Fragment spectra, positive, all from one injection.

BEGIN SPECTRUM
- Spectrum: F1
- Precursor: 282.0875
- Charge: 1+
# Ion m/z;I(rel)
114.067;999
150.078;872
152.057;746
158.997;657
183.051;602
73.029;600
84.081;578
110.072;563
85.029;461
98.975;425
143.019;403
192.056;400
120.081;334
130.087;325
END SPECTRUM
Low-mass fragments fit 150.078 C6H8N5+, 130.087 C6H12NO2+, 120.081 C8H10N+, 114.067 C4H8N3O+, 110.072 C5H8N3+, 85.029 C4H5O2+, 84.081 C5H10N+, 73.029 C3H5O2+. Retention 0.3 min.

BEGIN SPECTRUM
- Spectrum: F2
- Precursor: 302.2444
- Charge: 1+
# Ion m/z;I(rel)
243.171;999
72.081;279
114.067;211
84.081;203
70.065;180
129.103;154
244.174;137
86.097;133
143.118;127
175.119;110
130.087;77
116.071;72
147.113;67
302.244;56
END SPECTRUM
Precursor loses C3H9N to 243.171. Low-mass fragments fit 147.113 C6H15N2O2+, 143.118 C7H15N2O+, 130.087 C6H12NO2+, 129.103 C6H13N2O+, 116.071 C5H10NO2+, 114.067 C4H8N3O+, 86.097 C5H12N+, 84.081 C5H10N+, 72.081 C4H10N+, 70.065 C4H8N+. Tentative formulas, best first: C15H32N3O3+, score 0.45. Retention 0.3 min.

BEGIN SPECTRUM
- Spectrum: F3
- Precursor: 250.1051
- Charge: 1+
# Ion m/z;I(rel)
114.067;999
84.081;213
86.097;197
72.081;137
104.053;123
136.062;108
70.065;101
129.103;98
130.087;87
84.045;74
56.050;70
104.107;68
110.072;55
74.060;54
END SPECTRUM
Tentative composition C11H17NNaO4+. This ion alone may not settle the call. Retention 0.3 min.

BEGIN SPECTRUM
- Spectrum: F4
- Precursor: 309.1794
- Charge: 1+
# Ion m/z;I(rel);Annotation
86.097;999;C5H12N+
72.081;569;C4H10N+
84.081;476;C5H10N+
120.081;473;C8H10N+
177.103;368;C10H13N2O+
70.066;302;C4H8N+
129.103;259;C6H13N2O+
130.087;240;C6H12NO2+
84.045;168;C4H6NO+
147.113;168;C6H15N2O2+
136.076;143;C8H10NO+
110.072;141;
175.119;126;
74.060;120;C3H8NO+
END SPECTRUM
C16H25N2O4+; most likely C16H24N2O4 as [M+H]+. No structure assigned. Retention 0.7 min.

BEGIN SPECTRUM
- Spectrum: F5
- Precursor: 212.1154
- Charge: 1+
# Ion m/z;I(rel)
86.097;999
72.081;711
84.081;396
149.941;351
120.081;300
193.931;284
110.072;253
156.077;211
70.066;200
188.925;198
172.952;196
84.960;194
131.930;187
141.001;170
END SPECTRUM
Low-mass fragments fit 156.077 C6H10N3O2+, 120.081 C8H10N+, 110.072 C5H8N3+, 86.097 C5H12N+, 84.081 C5H10N+, 72.081 C4H10N+, 70.066 C4H8N+. Retention 0.8 min.

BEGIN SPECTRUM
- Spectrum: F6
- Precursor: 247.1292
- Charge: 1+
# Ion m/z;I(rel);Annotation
86.097;999;C5H12N+
132.102;631;C6H14NO2+
104.053;584;
201.124;367;C9H17N2O3+ (loss of CH2O2)
116.071;320;C5H10NO2+
88.039;275;C3H6NO2+
72.081;255;C4H10N+
56.050;230;C3H6N+
166.087;169;C9H12NO2+ (loss of CH7NO3)
141.103;166;C7H13N2O+
212.092;142;C10H14NO4+ (loss of H2O + NH3)
84.081;141;C5H10N+
70.066;125;C4H8N+
187.108;105;C8H15N2O3+ (loss of C2H4O2)
END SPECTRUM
[M+H]+ of C10H18N2O5; a weak lead is Asp-Ile, CCC(C)C(NC(=O)C(N)CC(=O)O)C(=O)O or something close to it. Retention 0.8 min.
Candidates for C10H18N2O5 [M+H]+, with the chance of each: Asp-Ile, CCC(C)C(NC(=O)C(N)CC(=O)O)C(=O)O: 0.63; aspartylleucine, CC(C)CC(NC(=O)C(N)CC(=O)O)C(=O)O: 0.11; other: 0.26

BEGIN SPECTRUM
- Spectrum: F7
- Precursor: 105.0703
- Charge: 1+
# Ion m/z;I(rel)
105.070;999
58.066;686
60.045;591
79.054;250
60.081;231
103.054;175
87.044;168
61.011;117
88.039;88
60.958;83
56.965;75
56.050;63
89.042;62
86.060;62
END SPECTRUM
Tentative composition C8H9+. May be an in-source fragment. Retention 0.8 min.

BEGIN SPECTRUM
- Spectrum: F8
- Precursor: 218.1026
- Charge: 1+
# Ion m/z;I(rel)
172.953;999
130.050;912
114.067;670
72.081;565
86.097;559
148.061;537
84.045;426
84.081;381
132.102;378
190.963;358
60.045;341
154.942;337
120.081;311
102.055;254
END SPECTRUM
Precursor loses C3H2O3 to 132.102. Low-mass fragments fit 148.061 C5H10NO4+, 132.102 C6H14NO2+, 130.050 C5H8NO3+, 114.067 C4H8N3O+, 102.055 C4H8NO2+, 86.097 C5H12N+, 84.081 C5H10N+, 84.045 C4H6NO+, 72.081 C4H10N+, 60.045 C2H6NO+. Retention 0.9 min.

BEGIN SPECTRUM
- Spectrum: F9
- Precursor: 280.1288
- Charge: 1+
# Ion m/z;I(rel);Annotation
86.097;999;C5H12N+
120.081;898;C8H10N+
177.103;512;C10H13N2O+
200.071;409;C12H10NO2+ (loss of CH8N2O2)
72.081;403;C4H10N+
84.081;355;C5H10N+
175.087;292;C10H11N2O+
246.076;262;
70.065;254;C4H8N+
136.076;247;C8H10NO+
129.103;225;C6H13N2O+
87.055;217;C3H7N2O+
130.087;197;C6H12NO2+
221.092;186;C11H13N2O3+ (loss of C2H5NO)
END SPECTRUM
Likely asparaginyl-phenylalanine, NC(=O)CC(N)C(=O)NC(Cc1ccccc1)C(=O)O or a close isomer (C13H17N3O4, [M+H]+). Class: Carboxylic acids and derivatives. Retention 1.1 min.
Candidates for C13H17N3O4 [M+H]+, with the chance of each: asparaginyl-phenylalanine, NC(=O)CC(N)C(=O)NC(Cc1ccccc1)C(=O)O: 0.87; other: 0.13

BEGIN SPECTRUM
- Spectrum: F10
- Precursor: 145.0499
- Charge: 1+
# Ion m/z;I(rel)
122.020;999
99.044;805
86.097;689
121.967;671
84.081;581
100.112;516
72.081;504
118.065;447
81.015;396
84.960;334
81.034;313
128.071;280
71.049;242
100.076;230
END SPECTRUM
Precursor loses CH2O2 to 99.044, CH2O2 + H2O to 81.034, C2H2O3 to 71.049. Low-mass fragments fit 99.044 C5H7O2+, 81.034 C5H5O+, 71.049 C4H7O+. Retention 1.2 min.

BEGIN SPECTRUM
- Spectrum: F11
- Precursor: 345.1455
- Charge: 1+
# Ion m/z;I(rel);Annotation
136.076;999;C8H10NO+
86.097;280;C5H12N+
72.081;250;C4H10N+
285.099;219;
114.067;114;
84.081;94;C5H10N+
137.080;86;
129.103;76;C6H13N2O+
70.066;69;C4H8N+
119.050;59;C8H7O+
130.087;56;C6H12NO2+
132.045;55;C8H6NO+
147.113;51;C6H15N2O2+
159.113;45;C7H15N2O2+
END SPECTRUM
Likely Tyr-Tyr, NC(Cc1ccc(O)cc1)C(=O)NC(Cc1ccc(O)cc1)C(=O)O or a close isomer (C18H20N2O5, [M+H]+). Class: Carboxylic acids and derivatives. Retention 1.2 min.
Candidates for C18H20N2O5 [M+H]+, with the chance of each: Tyr-Tyr, NC(Cc1ccc(O)cc1)C(=O)NC(Cc1ccc(O)cc1)C(=O)O: 0.88; other: 0.12

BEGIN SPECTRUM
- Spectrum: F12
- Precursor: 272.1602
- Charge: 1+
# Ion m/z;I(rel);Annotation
72.081;999;C4H10N+
86.097;816;C5H12N+
84.081;317;C5H10N+
129.103;280;C6H13N2O+
70.066;232;C4H8N+
116.071;169;C5H10NO2+
231.171;132;
147.113;121;C6H15N2O2+
130.087;106;C6H12NO2+
115.087;104;C5H11N2O+
106.050;95;C3H8NO3+
132.103;91;C6H14NO2+
121.065;80;C8H9O+
143.082;80;C6H11N2O2+
END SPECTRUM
C12H22N3O4+; most likely C12H21N3O4 as [M+H]+. No structure assigned. Retention 1.2 min.
Candidates for C12H21N3O4 [M+H]+, with the chance of each: Gly-Val-Pro, CC(C)C(NC(=O)CN)C(=O)N1CCCC1C(=O)O: 0.08; CCC(C)C(NC(N)=O)C(=O)N1CCCC1C(=O)O (in silico): 0.03; other: 0.89

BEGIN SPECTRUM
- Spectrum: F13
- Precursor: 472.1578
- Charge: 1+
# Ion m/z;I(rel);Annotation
178.073;999;C7H8N5O+
86.097;183;C5H12N+
72.081;112;C4H10N+
179.076;74;
70.065;69;C4H8N+
120.045;60;C7H6NO+
129.103;45;C6H13N2O+
297.110;44;
84.081;37;
147.113;36;
147.077;31;
110.072;28;
200.140;26;
228.134;25;
END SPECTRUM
Tentatively 10-Formyldihydrofolate, Nc1nc2c(c(=O)[nH]1)N=C(CN(C=O)c1ccc(C(=O)NC(CCC(=O)O)C(=O)O)cc1)CN2 (C20H21N7O7, [M+H]+). Retention 1.5 min.
Candidates for C20H21N7O7 [M+H]+, with the chance of each: 10-Formyldihydrofolate, Nc1nc2c(c(=O)[nH]1)N=C(CN(C=O)c1ccc(C(=O)NC(CCC(=O)O)C(=O)O)cc1)CN2: 0.66; Nc1nc2c(c(=O)[nH]1)N=C(CNc1ccc(C(=O)NC(CCC(=O)OC=O)C(=O)O)cc1)CN2: 0.07; Nc1nc2c(c(=O)[nH]1)N(C=O)C(CNc1ccc(C(=O)NC(CCC(=O)O)C(=O)O)cc1)C=N2: 0.05; Nc1nc2c(c(=O)[nH]1)N=C(CNc1ccc(C(=O)N(C=O)C(CCC(=O)O)C(=O)O)cc1)CN2: 0.04; other: 0.18

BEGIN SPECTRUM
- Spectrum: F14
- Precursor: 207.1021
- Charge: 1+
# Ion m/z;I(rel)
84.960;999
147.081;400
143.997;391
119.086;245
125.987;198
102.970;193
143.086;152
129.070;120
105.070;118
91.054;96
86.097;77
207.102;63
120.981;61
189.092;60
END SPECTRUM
Tentative composition C12H15O3+. Much of the strong signal is not assigned to this ion. Retention 1.5 min.

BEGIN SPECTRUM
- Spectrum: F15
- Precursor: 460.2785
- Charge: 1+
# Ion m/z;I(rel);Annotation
86.097;999;C5H12N+
72.081;241;C4H10N+
173.129;178;C8H17N2O2+
187.145;161;C9H19N2O2+
201.124;120;C9H17N2O3+
261.145;103;C11H21N2O5+
215.139;103;C10H19N2O3+
70.065;102;C4H8N+
147.077;94;C5H11N2O3+
129.103;92;C6H13N2O+
133.061;89;C4H9N2O3+
246.145;86;C10H20N3O4+
84.081;83;C5H10N+
74.060;74;C3H8NO+
END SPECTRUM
C20H38N5O7+; most likely C20H37N5O7 as [M+H]+. No structure assigned. Retention 1.9 min.

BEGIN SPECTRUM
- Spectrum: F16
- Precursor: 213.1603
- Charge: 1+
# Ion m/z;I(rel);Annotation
213.160;999;C11H21N2O2+ (precursor)
86.097;859;C5H12N+
72.081;532;C4H10N+
141.001;370;
149.941;322;
167.155;269;C10H19N2+ (loss of CH2O2)
158.027;200;
84.081;151;C5H10N+
70.065;150;C4H8N+
131.930;150;
88.076;136;C4H10NO+
135.117;130;C10H15+ (loss of CH6N2O2)
105.070;130;C8H9+
114.067;124;
END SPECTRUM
Tentative composition C11H21N2O2+. Retention 2.0 min.

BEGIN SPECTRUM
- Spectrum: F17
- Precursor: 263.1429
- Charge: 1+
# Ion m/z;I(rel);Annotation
86.097;999;C5H12N+
122.072;198;
150.059;152;C5H12NO2S+
120.081;122;C8H10N+
72.081;107;C4H10N+
116.071;92;C5H10NO2+
70.065;91;C4H8N+
263.140;68;
84.081;63;C5H10N+
87.100;62;
245.129;56;
104.053;55;C4H10NS+
144.048;50;C6H10NOS+
110.072;35;
END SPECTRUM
Likely Leu-met, CSCCC(NC(=O)C(N)CC(C)C)C(=O)O or a close isomer (C11H22N2O3S, [M+H]+). Retention 2.2 min.
Candidates for C11H22N2O3S [M+H]+, with the chance of each: Leu-met, CSCCC(NC(=O)C(N)CC(C)C)C(=O)O: 0.41; H-Ile-Met-OH, CCC(C)C(N)C(=O)NC(CCSC)C(=O)O: 0.08; other: 0.51

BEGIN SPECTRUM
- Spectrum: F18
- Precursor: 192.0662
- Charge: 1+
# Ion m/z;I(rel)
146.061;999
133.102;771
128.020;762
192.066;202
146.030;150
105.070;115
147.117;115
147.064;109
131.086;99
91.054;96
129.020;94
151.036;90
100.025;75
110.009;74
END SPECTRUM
The ion is C10H10NO3+. This scan alone may not settle the call. Much of the strong signal is not assigned to this ion. Retention 2.3 min.

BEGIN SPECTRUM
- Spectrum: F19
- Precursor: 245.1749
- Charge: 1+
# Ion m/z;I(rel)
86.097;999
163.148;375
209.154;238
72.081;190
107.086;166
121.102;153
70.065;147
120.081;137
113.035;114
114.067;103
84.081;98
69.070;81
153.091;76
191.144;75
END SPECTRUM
Precursor loses 2 H2O to 209.154. Low-mass fragments fit 120.081 C8H10N+, 86.097 C5H12N+, 84.081 C5H10N+, 72.081 C4H10N+, 70.065 C4H8N+, 69.070 C5H9+. Retention 2.4 min.

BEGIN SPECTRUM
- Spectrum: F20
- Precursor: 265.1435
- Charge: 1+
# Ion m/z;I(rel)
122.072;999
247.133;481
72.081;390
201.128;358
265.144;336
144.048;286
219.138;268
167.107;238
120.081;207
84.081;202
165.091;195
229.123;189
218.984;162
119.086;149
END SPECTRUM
Precursor loses H2O to 247.133, 2 H2O to 229.123, CH2O2 to 219.138, CH2O2 + H2O to 201.128. Low-mass fragments fit 122.072 C6H8N3+, 120.081 C8H10N+, 119.086 C9H11+, 84.081 C5H10N+, 72.081 C4H10N+. Retention 2.9 min.

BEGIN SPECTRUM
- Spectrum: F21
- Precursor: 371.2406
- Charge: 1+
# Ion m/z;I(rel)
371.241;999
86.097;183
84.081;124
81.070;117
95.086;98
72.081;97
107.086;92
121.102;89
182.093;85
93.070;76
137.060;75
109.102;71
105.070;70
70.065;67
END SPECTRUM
Low-mass fragments fit 137.060 C8H9O2+, 121.102 C9H13+, 109.102 C8H13+, 107.086 C8H11+, 105.070 C8H9+, 95.086 C7H11+, 93.070 C7H9+, 86.097 C5H12N+, 84.081 C5H10N+, 81.070 C6H9+, 72.081 C4H10N+, 70.065 C4H8N+. Retention 2.9 min.

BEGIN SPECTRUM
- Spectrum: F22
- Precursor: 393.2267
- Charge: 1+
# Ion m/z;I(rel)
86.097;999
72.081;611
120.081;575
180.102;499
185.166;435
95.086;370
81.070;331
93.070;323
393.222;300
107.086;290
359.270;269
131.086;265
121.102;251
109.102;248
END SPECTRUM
Low-mass fragments fit 131.086 C10H11+, 121.102 C9H13+, 120.081 C8H10N+, 109.102 C8H13+, 107.086 C8H11+, 95.086 C7H11+, 93.070 C7H9+, 86.097 C5H12N+, 81.070 C6H9+, 72.081 C4H10N+. Retention 3.1 min.

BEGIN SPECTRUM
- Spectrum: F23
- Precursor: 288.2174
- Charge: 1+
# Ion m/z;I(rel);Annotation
85.029;999;C4H5O2+
95.049;398;C6H7O+
288.216;311;C15H30NO4+ (precursor)
95.086;256;C7H11+
81.070;242;C6H9+
216.138;215;
107.086;203;C8H11+
93.070;198;C7H9+
147.117;186;C11H15+
119.086;172;C9H11+
105.070;164;C8H9+
173.133;157;C13H17+
69.070;150;C5H9+
271.206;148;
END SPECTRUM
Tentative composition C15H30NO4+. Retention 3.3 min.

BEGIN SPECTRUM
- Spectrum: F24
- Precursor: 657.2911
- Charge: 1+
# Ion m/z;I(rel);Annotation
86.097;999;C5H12N+
361.116;753;
70.065;369;C4H8N+
72.081;296;C4H10N+
329.148;270;C16H22N2NaO4+
120.081;222;C8H10N+
163.061;192;C6H11O5+
625.264;191;C33H38N4NaO7+ (loss of CH4O)
362.121;177;
657.290;163;C34H42N4NaO8+ (precursor)
485.192;158;
84.081;147;C5H10N+
157.134;137;C8H17N2O+
205.072;137;
END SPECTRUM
C34H42N4NaO8+; most likely C34H42N4O8 as [M+Na]+. No structure assigned. Retention 3.4 min.
Candidates for C34H42N4O8 [M+Na]+, with the chance of each: CCC1=C(C)C(Cc2[nH]c(C3c4[nH]c(CC5NC(=O)C(C)=C5CCO)c(C)c4C(=O)C3C(=O)OC)c(CCC(=O)O)c2C)NC1=O (in silico): 0.16; other: 0.84

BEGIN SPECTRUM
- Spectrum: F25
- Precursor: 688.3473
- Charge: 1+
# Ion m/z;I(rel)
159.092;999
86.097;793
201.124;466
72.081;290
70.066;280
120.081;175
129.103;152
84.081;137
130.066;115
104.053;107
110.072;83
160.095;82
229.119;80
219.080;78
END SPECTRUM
Low-mass fragments fit 159.092 C10H11N2+, 130.066 C9H8N+, 129.103 C6H13N2O+, 120.081 C8H10N+, 110.072 C5H8N3+, 86.097 C5H12N+, 84.081 C5H10N+, 72.081 C4H10N+, 70.066 C4H8N+. Retention 3.6 min.

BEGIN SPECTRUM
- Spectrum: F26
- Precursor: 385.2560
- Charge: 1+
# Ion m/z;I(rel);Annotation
85.029;999;C4H5O2+
385.256;575;C19H38NaO6+ (precursor)
74.072;445;
81.070;215;C6H9+
109.101;189;C8H13+
95.086;163;C7H11+
60.081;158;
107.086;149;C8H11+
93.070;135;C7H9+
67.055;134;C5H7+
123.117;133;C9H15+
105.070;120;C8H9+
119.086;120;C9H11+
69.070;111;C5H9+
END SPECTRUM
C19H38NaO6+; most likely C19H38O6 as [M+Na]+. No structure assigned. This ion alone may not settle the call. Retention 3.6 min.

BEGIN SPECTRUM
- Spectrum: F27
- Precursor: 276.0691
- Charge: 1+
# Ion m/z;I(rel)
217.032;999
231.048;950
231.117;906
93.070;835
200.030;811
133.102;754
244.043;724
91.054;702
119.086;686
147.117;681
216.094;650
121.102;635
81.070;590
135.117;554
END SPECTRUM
Precursor loses CH4O to 244.043, CH3NO to 231.048. Low-mass fragments fit 133.102 C10H13+, 119.086 C9H11+, 93.070 C7H9+, 91.054 C7H7+, 81.070 C6H9+. Retention 3.6 min.

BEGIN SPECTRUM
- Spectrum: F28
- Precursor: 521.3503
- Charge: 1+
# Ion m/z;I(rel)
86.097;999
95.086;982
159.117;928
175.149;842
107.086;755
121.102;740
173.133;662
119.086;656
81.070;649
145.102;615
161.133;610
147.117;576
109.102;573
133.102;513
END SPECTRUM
Low-mass fragments fit 173.133 C13H17+, 161.133 C12H17+, 159.117 C12H15+, 147.117 C11H15+, 145.102 C11H13+, 133.102 C10H13+, 121.102 C9H13+, 119.086 C9H11+, 109.102 C8H13+, 107.086 C8H11+, 95.086 C7H11+, 86.097 C5H12N+, 81.070 C6H9+. Retention 3.6 min.

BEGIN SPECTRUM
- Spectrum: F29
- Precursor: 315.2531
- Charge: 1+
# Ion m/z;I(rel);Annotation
279.232;999;C18H31O2+ (loss of 2 H2O)
81.070;900;C6H9+
95.086;753;C7H11+
67.055;546;C5H7+
269.190;488;
109.102;401;C8H13+
251.180;317;
123.117;270;C9H15+
113.096;267;C7H13O+
149.133;261;C11H17+
121.102;231;C9H13+
137.133;231;C10H17+
85.101;229;C6H13+
133.102;225;C10H13+
END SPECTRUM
C18H35O4+; most likely C18H34O4 as [M+H]+. No structure assigned. Retention 4.0 min.

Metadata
Organism: Mus musculus
Acquired on: Q Exactive
Sample: material: feces
Title: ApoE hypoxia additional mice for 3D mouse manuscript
